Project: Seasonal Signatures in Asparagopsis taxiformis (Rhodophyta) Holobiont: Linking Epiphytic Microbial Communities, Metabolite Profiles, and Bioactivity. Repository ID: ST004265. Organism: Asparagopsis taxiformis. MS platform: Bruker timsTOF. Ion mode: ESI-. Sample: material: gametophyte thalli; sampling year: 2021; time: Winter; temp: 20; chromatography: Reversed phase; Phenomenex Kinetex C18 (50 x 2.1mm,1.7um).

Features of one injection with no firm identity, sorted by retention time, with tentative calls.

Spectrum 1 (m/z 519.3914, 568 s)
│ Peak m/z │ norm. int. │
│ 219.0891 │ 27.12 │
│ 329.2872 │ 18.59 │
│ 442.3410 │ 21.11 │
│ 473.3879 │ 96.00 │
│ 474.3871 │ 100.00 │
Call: Ion formula probably C28H55O8-. A better scan would help confirm this. Much of the strong signal is not assigned to this ion.

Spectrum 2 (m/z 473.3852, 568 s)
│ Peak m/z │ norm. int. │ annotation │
│ 219.0876 │ 14.33 │ C9H15O6- │
│ 457.3546 │ 17.41 │ C26H49O6- (loss of CH4) │
│ 473.3856 │ 100.00 │ C27H53O6- (precursor) │
Call: Ion formula probably C27H53O6-. Another ion of the same compound would help confirm this. Estimated probability 0.77.

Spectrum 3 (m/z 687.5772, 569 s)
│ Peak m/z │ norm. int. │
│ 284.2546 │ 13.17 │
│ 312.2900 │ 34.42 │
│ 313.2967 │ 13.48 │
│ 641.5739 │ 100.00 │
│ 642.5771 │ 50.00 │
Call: Ion formula probably C40H79O8-. A better scan would help confirm this.

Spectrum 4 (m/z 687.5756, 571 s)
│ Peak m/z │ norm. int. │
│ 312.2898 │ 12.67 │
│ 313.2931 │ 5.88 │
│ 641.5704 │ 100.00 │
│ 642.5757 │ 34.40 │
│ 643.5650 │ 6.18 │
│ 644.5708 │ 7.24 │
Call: Reads as inorganic or metal-containing ion. Estimated probability 0.80.

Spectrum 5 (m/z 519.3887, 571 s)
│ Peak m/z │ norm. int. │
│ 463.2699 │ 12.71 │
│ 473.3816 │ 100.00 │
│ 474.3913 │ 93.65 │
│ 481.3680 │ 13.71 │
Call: Composition C28H55O8-; not identified further. A better scan would help confirm this.

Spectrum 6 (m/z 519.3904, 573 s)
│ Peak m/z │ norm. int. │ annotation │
│ 219.0872 │ 13.21 │ C9H15O6- │
│ 457.3507 │ 9.05 │  │
│ 473.3840 │ 100.00 │ C27H53O6- (loss of CH2O2) │
│ 474.3865 │ 37.89 │  │
Call: Ion formula probably C28H55O8-. Estimated probability 0.72.

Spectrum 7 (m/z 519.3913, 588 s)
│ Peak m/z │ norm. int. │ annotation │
│ 126.9046 │ 7.27 │  │
│ 473.3854 │ 100.00 │ C27H53O6- (loss of CH2O2) │
│ 474.3898 │ 29.93 │  │
│ 475.3868 │ 14.18 │  │
Call: Composition C28H55O8-; not identified further. A better scan would help confirm this. Estimated probability 0.95.

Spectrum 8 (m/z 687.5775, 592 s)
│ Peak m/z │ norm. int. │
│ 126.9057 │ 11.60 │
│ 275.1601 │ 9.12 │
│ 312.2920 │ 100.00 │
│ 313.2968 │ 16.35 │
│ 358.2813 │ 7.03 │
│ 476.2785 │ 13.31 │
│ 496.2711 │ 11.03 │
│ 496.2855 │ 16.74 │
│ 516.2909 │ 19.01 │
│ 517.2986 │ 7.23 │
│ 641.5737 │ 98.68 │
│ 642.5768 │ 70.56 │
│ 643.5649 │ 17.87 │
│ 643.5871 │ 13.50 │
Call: Ion formula probably C40H79O8-. A better scan would help confirm this. Much of the strong signal is not assigned to this ion.

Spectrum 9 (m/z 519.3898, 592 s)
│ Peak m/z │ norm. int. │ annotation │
│ 455.3680 │ 8.65 │  │
│ 473.3850 │ 100.00 │ C27H53O6- (loss of CH2O2) │
│ 474.3862 │ 35.57 │  │
│ 475.3914 │ 15.20 │  │
Call: Composition C28H55O8-; not identified further. A better scan would help confirm this. Estimated probability 0.91.

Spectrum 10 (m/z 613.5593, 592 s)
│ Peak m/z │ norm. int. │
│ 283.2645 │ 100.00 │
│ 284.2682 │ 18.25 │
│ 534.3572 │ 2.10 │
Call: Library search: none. Formula candidates: C41H73O3- 0.22.

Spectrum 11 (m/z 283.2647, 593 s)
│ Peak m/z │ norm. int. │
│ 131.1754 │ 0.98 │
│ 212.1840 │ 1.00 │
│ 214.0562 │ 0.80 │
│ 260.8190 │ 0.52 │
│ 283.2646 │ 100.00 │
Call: Composition C18H35O2-; not identified further.

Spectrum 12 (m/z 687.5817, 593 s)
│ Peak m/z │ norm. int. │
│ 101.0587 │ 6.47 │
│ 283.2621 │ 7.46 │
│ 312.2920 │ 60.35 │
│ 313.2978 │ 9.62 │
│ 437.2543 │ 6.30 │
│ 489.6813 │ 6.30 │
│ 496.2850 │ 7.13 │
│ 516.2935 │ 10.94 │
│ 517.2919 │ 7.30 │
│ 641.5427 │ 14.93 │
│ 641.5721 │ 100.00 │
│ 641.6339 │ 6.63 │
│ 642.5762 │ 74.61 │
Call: Reads as inorganic or metal-containing ion. A better scan would help confirm this. Estimated probability 0.78.

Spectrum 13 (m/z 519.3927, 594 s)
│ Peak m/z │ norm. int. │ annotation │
│ 124.0431 │ 5.75 │  │
│ 157.1227 │ 5.23 │ C9H17O2- │
│ 215.0933 │ 4.97 │ C10H15O5- │
│ 473.3857 │ 100.00 │ C27H53O6- (loss of CH2O2) │
│ 474.3868 │ 18.16 │  │
Call: Composition C28H55O8-; not identified further. A better scan would help confirm this. Estimated probability 0.91.

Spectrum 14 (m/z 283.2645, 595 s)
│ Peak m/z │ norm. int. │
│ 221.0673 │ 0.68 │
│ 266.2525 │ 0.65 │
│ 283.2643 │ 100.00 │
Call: Composition C18H35O2-; not identified further. A better scan would help confirm this.

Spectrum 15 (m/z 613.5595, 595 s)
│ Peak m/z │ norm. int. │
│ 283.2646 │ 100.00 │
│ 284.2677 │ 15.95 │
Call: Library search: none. Formula candidates: C41H73O3- 0.24.

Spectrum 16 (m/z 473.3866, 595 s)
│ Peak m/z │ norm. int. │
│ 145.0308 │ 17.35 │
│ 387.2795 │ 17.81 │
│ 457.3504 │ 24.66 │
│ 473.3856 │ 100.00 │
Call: Ion formula probably C27H53O6-. Another ion of the same compound would help confirm this.

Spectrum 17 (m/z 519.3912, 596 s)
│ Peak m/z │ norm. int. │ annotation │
│ 473.3558 │ 4.81 │  │
│ 473.3856 │ 100.00 │ C27H53O6- (loss of CH2O2) │
│ 474.3842 │ 25.20 │  │
│ 475.3924 │ 11.01 │  │
Call: Ion formula probably C28H55O8-. A better scan would help confirm this. Estimated probability 0.87.

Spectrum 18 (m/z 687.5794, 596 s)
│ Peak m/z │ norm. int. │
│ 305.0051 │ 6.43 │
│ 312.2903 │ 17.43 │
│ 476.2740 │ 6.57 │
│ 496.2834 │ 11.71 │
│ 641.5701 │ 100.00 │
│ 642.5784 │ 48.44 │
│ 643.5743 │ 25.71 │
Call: Reads as inorganic or metal-containing ion. Estimated probability 0.80.

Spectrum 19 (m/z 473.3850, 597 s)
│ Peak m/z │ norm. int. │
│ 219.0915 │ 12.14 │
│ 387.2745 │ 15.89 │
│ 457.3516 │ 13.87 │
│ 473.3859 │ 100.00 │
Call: Ion formula probably C27H53O6-. Another ion of the same compound would help confirm this.

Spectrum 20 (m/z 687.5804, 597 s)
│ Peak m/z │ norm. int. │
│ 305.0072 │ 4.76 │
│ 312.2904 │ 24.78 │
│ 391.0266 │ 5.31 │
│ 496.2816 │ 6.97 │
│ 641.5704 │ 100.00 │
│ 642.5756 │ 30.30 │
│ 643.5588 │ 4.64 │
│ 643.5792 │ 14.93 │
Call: Reads as inorganic or metal-containing ion. Estimated probability 0.80.

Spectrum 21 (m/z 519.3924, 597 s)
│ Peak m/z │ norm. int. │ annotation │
│ 219.0870 │ 5.00 │ C9H15O6- │
│ 329.2847 │ 5.14 │  │
│ 473.3856 │ 100.00 │ C27H53O6- (loss of CH2O2) │
│ 474.3867 │ 25.54 │  │
│ 475.3856 │ 7.30 │  │
Call: Ion formula probably C28H55O8-. Estimated probability 0.72.

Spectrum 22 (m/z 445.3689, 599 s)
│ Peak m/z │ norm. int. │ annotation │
│ 162.0670 │ 35.35 │  │
│ 177.0924 │ 100.00 │ C11H13O2- │
│ 283.2648 │ 46.83 │ C18H35O2- │
│ 352.8782 │ 11.79 │  │
│ 445.3678 │ 34.72 │ C29H49O3- (precursor) │
Call: Tentatively Tocopherylquinone, CC1=C(C)C(=O)C(CCC(C)(O)CCCC(C)CCCC(C)CCCC(C)C)=C(C)C1=O or a related isomer (C29H50O3, [M-H]-). Class: Prenol lipids. Estimated probability 0.70.
Ranked candidates for C29H50O3 [M-H]-: Tocopherylquinone, CC1=C(C)C(=O)C(CCC(C)(O)CCCC(C)CCCC(C)CCCC(C)C)=C(C)C1=O, p=0.70 | Cc1c(C)c2c(c(C)c1O)CCC(C)(CCCC(C)CCCC(C)CCCC(C)(C)O)O2, p=0.04 | none of these, p=0.26

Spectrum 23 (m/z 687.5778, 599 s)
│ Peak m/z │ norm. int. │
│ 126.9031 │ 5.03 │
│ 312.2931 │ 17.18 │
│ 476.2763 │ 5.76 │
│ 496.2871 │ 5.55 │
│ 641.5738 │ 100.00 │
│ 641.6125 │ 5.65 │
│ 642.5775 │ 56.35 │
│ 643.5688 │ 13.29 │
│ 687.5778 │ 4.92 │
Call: Reads as inorganic or metal-containing ion. Estimated probability 0.80.

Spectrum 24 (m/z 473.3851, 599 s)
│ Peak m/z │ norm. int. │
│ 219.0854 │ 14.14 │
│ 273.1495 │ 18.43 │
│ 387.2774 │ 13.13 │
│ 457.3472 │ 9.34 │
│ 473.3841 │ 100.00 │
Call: Ion formula probably C27H53O6-. Another ion of the same compound would help confirm this.

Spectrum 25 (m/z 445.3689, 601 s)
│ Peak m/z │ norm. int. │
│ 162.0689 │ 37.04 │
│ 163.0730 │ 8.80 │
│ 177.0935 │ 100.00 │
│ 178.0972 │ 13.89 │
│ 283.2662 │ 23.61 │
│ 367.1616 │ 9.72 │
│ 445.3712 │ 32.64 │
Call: Composition C29H49O3-; not identified further. A better scan would help confirm this.
